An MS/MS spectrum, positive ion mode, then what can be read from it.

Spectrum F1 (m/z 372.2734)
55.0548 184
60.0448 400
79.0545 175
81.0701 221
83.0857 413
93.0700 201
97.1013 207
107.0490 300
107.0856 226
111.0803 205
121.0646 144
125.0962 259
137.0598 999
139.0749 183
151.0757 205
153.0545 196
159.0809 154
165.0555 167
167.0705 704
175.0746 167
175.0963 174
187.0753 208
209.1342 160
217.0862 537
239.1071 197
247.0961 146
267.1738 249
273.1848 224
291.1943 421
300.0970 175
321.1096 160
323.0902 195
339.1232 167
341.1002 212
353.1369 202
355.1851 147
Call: Tentative composition C20H38NO5+. RT = 212 s.
Chance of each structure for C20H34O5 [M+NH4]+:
11% PGD1, CCCCCC(O)C=CC1C(=O)CC(O)C1CCCCCCC(=O)O
4% 6-O-acetyl hygrophorone A12, CCCCCCCCCCCCC(OC(C)=O)C1(O)C(=O)C=CC1O
4% alprostadil, CCCCCC(O)C=CC1C(O)CC(=O)C1CCCCCCC(=O)O
81% something else
Assigned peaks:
291.1943 C18H27O3+
273.1848 C18H25O2+
187.0753 C12H11O2+
175.0963 C8H15O4+
175.0746 C11H11O2+
167.0705 C9H11O3+
165.0555 C9H9O3+
159.0809 C11H11O+
153.0545 C8H9O3+
151.0757 C9H11O2+
139.0749 C8H11O2+
125.0962 C8H13O+
121.0646 C8H9O+
111.0803 C7H11O+
107.0856 C8H11+
107.0490 C7H7O+
97.1013 C7H13+
93.0700 C7H9+
83.0857 C6H11+
81.0701 C6H9+
79.0545 C6H7+
60.0448 C2H6NO+
55.0548 C4H7+

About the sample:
Source: Mus musculus
Acquired on: Q Exactive
Preparation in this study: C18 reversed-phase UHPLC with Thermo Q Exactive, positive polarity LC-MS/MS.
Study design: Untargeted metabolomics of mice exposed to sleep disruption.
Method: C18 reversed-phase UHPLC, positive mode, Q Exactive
Treatment: sleep disruption (group not specified)
Strain: C57BL/6N
Project: ONR MouseStudy
